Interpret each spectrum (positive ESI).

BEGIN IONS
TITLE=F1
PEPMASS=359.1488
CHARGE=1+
91.054 5 C7H7+
103.054 4 C8H7+
105.070 5 C8H9+
119.049 17 C8H7O+
121.065 4 C8H9O+
131.049 20 C9H7O+
133.065 5 C9H9O+
137.060 100 C8H9O2+
147.044 9 C9H7O2+
149.060 12 C9H9O2+
151.075 12 C9H11O2+
161.060 22 C10H9O2+
162.067 8
163.075 6 C10H11O2+
175.075 29 C11H11O2+
179.070 6 C10H11O3+
187.075 20 C12H11O2+
193.086 8 C11H13O3+
205.086 16 C12H13O3+
251.106 5 C17H15O2+
279.101 5 C18H15O3+
311.127 5 C19H19O4+
END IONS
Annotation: [M+H-H2O]+ of C20H24O7; a weak lead is COc1cc(C(O)C(CO)Oc2ccc(C=CCO)cc2OC)ccc1O or something close to it. Retention time: 128 s.
Ranked candidates for C20H24O7 [M+H-H2O]+: COc1cc(C(O)C(CO)Oc2ccc(C=CCO)cc2OC)ccc1O (35%) | not listed (65%)

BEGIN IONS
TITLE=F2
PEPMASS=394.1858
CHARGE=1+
91.055 9 C7H7+
93.034 7 C6H5O+
105.033 10 C7H5O+
105.070 6 C8H9+
107.049 11 C7H7O+
119.049 38 C8H7O+
121.028 8 C7H5O2+
121.065 8 C8H9O+
125.060 6 C7H9O2+
131.049 19 C9H7O+
133.065 9 C9H9O+
137.060 100 C8H9O2+
138.063 6
147.044 31 C9H7O2+
149.060 37 C9H9O2+
151.039 55 C8H7O3+
151.075 38 C9H11O2+
153.054 24 C8H9O3+
161.060 34 C10H9O2+
162.068 19 C10H10O2+•
163.076 10 C10H11O2+
165.055 11 C9H9O3+
167.070 19 C9H11O3+
175.075 23 C11H11O2+
177.055 7 C10H9O3+
178.062 15 C10H10O3+•
179.070 37 C10H11O3+
187.075 11 C12H11O2+
193.086 6 C11H13O3+
195.065 19 C10H11O4+
196.073 19 C10H12O4+•
205.086 18 C12H13O3+
309.112 18 C19H17O4+
311.128 6 C19H19O4+
313.106 6 C18H17O5+
349.128 25 C18H21O7+
END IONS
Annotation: [M+NH4]+ of C20H24O7; a weak lead is COc1cc(C(O)C(CO)Oc2ccc(C=CCO)cc2OC)ccc1O or something close to it. Retention time: 129 s.
Ranked candidates for C20H24O7 [M+NH4]+: COc1cc(C(O)C(CO)Oc2ccc(C=CCO)cc2OC)ccc1O (40%) | COc1cc(C(O)CC(O)Oc2ccc(C=CCO)cc2OC)ccc1O (5%) | not listed (55%)

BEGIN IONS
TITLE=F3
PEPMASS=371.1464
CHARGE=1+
73.029 7 C3H5O2+
87.044 6 C4H7O2+
89.060 66 C4H9O2+
133.086 34 C6H13O3+
176.044 4
177.112 9 C8H17O4+
204.076 9 C10H13NaO3+•
327.201 3
371.147 100 precursor
END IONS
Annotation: Ion formula probably C19H24NaO6+. This ion alone may not settle the call. Retention time: 129 s.

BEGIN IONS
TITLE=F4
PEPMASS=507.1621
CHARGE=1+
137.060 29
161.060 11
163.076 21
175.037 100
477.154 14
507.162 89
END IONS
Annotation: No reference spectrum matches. Formula candidates: C26H28NaO9+ 0.12. Mass differences fit CH2O to 477.154. Retention time: 130 s.

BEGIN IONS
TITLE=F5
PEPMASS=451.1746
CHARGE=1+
107.049 52 C7H7O+
137.060 100 C8H9O2+
255.101 18 C16H15O3+
267.101 26 C17H15O3+
285.111 9 C17H17O4+
391.153 4 C24H23O5+
END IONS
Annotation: Likely formula C26H26O7 ([M+H]+, ion C26H27O7+). Retention time: 130 s.
Ranked candidates for C26H26O7 [M+H]+: COc1cc(C2Oc3cc(OCCO)c4c(c3CC2O)CCc2cc(O)ccc2-4)ccc1O (50%) | not listed (50%)

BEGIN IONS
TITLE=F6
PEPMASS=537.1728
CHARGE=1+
137.060 5 C8H9O2+
175.036 100 C8H8NaO3+
507.163 10 C26H28NaO9+
537.171 56 precursor
END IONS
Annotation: Likely formula C27H30O10 ([M+Na]+, ion C27H30NaO10+). Retention time: 131 s.
Ranked candidates for C27H30O10 [M+Na]+: COc1cc(C(CO)C(=O)c2ccc(OC(CO)C(O)c3ccc(O)c(OC)c3)c(OC)c2)ccc1O (23%) | not listed (77%)

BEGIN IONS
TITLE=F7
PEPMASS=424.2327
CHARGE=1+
74.097 4 C4H12N+
107.049 15 C7H7O+
119.049 13 C8H7O+
131.049 14 C9H7O+
133.065 5 C9H9O+
137.060 97 C8H9O2+
138.064 10
147.043 4 C9H7O2+
149.060 16 C9H9O2+
151.075 67 C9H11O2+
161.060 56 C10H9O2+
161.096 6 C11H13O+
162.066 4
163.075 59 C10H11O2+
175.076 10 C11H11O2+
179.070 4 C10H11O3+
181.086 15 C10H13O3+
189.091 76 C12H13O2+
207.102 100 C12H15O3+
208.105 6
219.101 11 C13H15O3+
227.107 6 C15H15O2+
253.122 5
255.101 5
257.081 15
258.084 4
281.116 5
285.112 10
287.128 42
311.127 11 C19H19O4+
313.142 28 C19H21O4+
331.153 51 C19H23O5+
END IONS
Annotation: Ion formula probably C22H34NO7+. Retention time: 132 s.

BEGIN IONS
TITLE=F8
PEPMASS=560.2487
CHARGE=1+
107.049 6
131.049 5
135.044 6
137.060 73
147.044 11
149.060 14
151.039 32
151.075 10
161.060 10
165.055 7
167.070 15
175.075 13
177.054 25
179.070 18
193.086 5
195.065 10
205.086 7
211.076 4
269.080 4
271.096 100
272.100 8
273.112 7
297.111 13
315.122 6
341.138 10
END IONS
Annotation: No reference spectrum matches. Formula candidates: C29H38NO10+ 0.57. The first would be C29H34O10 as [M+NH4]+. Assuming C29H38NO10+: assigned ions: 341.138 C20H21O5+, 315.122 C18H19O5+, 297.111 C18H17O4+, 273.112 C16H17O4+, 271.096 C16H15O4+, 269.080 C16H13O4+, 211.076 C14H11O2+, 205.086 C12H13O3+, 195.065 C10H11O4+, 193.086 C11H13O3+, 179.070 C10H11O3+, 177.054 C10H9O3+, 175.075 C11H11O2+, 167.070 C9H11O3+, 165.055 C9H9O3+, 161.060 C10H9O2+, 151.075 C9H11O2+, 151.039 C8H7O3+, 149.060 C9H9O2+, 147.044 C9H7O2+, 137.060 C8H9O2+, 135.044 C8H7O2+, 131.049 C9H7O+, 107.049 C7H7O+. Retention time: 132 s.

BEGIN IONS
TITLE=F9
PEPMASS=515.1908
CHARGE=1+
73.029 6 C3H5O2+
107.049 16 C7H7O+
119.049 4 C8H7O+
121.065 5 C8H9O+
135.044 8 C8H7O2+
137.060 100 C8H9O2+
138.063 5
147.044 8 C9H7O2+
149.060 37 C9H9O2+
151.039 64 C8H7O3+
151.075 4 C9H11O2+
161.060 5 C10H9O2+
165.055 8 C9H9O3+
167.070 15 C9H11O3+
177.054 93 C10H9O3+
178.060 6
179.070 13 C10H11O3+
195.065 7 C10H11O4+
211.075 5 C14H11O2+
213.091 6 C14H13O2+
239.070 5 C15H11O3+
241.086 5 C15H13O3+
267.100 4
271.096 64 C16H15O4+
272.100 7
273.112 22 C16H17O4+
285.110 6
297.111 4 C18H17O4+
299.089 8
301.106 9 C17H17O5+
END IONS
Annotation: Likely formula C27H30O10 ([M+H]+, ion C27H31O10+). Retention time: 133 s.
Ranked candidates for C27H30O10 [M+H]+: COc1cc(C(CO)C(=O)c2ccc(OC(CO)C(O)c3ccc(O)c(OC)c3)c(OC)c2)ccc1O (34%) | not listed (66%)

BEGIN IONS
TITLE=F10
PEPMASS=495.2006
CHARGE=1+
107.049 21 C7H7O+
119.049 8 C8H7O+
121.065 5 C8H9O+
131.049 9 C9H7O+
133.029 6 C8H5O2+
137.060 100 C8H9O2+
147.044 14 C9H7O2+
149.060 17 C9H9O2+
151.075 49 C9H11O2+
161.060 19 C10H9O2+
162.068 6
163.075 14 C10H11O2+
175.076 22 C11H11O2+
177.055 5 C10H9O3+
181.086 6 C10H13O3+
199.076 7 C13H11O2+
237.092 8
255.102 5 C16H15O3+
265.085 10 C17H13O3+
267.103 7
269.081 6 C16H13O4+
269.118 6 C17H17O3+
279.100 5 C18H15O3+
283.098 5
285.113 6 C17H17O4+
295.097 8 C18H15O4+
297.111 39 C18H17O4+
309.114 7
315.123 6 C18H19O5+
323.128 13 C20H19O4+
335.091 7 C20H15O5+
335.126 4 C21H19O4+
341.138 10 C20H21O5+
353.138 10 C21H21O5+
447.350 6
END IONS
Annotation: Ion formula probably C28H31O8+. Retention time: 133 s.

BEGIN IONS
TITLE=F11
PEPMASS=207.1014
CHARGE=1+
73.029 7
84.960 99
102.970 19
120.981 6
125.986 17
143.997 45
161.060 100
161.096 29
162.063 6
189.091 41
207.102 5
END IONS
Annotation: Ion formula probably C12H15O3+. Some main peaks are unassigned, so the spectrum may be mixed. Retention time: 133 s.

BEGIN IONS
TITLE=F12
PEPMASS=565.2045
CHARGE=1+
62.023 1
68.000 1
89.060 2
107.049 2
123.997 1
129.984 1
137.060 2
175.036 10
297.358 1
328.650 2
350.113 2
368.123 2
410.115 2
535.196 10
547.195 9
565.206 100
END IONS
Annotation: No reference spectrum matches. Formula: undetermined. Mass differences fit H2O to 547.195, CH2O to 535.196. By mass alone: 107.049 C7H7O+, 89.060 C4H9O2+. Commonly read as 89.060 (polyethylene glycol unit), though other structures fit. Retention time: 134 s.

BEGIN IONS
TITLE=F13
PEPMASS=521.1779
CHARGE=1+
62.929 2
89.059 20 C4H9O2+
107.049 3 C7H7O+
131.049 4 C9H7O+
133.086 6 C6H13O3+
137.060 40 C8H9O2+
161.060 16 C10H9O2+
161.969 3
163.075 23 C10H11O2+
175.075 5 C11H11O2+
186.227 4
189.091 5 C12H13O2+
297.110 3 C16H18NaO4+
323.126 3 C18H20NaO4+
325.163 3
332.088 3
340.195 3
367.151 3 C20H24NaO5+
441.415 3
507.776 3
521.179 100 precursor
END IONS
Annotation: Likely formula C27H30O9 ([M+Na]+, ion C27H30NaO9+). This ion alone may not settle the call. Retention time: 135 s.

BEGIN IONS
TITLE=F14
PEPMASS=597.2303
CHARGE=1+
173.059 2 C11H9O2+
175.036 48 C8H8NaO3+
204.076 6 C10H13NaO3+•
205.085 2 C12H13O3+
217.084 2 C11H14NaO3+
219.063 7 C10H12NaO4+
385.128 12 C21H21O7+
399.139 12
597.230 100 precursor
END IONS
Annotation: [M+Na]+ of C30H38O11; a weak lead is COc1cc(C(O)C(CO)Oc2ccc(C(O)C(CO)Oc3ccc(CCCO)cc3OC)cc2OC)ccc1O or something close to it. Retention time: 136 s.
Ranked candidates for C30H38O11 [M+Na]+: COc1cc(C(O)C(CO)Oc2ccc(C(O)C(CO)Oc3ccc(CCCO)cc3OC)cc2OC)ccc1O (33%) | not listed (67%)

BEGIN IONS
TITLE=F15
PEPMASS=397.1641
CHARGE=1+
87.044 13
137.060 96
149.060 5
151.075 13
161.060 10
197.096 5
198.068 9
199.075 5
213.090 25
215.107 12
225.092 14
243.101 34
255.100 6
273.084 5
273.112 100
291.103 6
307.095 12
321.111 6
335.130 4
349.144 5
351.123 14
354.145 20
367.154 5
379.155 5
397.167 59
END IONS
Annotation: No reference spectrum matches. Formula: undetermined. Mass differences fit C2H6O to 351.123. By mass alone: 151.075 C9H11O2+, 87.044 C4H7O2+. Retention time: 136 s.

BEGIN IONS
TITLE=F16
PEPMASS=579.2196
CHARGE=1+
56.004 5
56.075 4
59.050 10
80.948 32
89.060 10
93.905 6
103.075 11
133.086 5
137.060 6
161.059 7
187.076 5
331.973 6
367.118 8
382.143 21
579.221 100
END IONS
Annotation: Ion formula probably C30H36NaO10+. This ion alone may not settle the call. Retention time: 136 s.

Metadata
Source given for the study: environmental samples
Mass spectrometer: Q Exactive
Preparation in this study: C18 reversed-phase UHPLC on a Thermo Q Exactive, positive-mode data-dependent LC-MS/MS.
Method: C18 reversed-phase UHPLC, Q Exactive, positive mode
Data set: EMP 500 Metabolomics
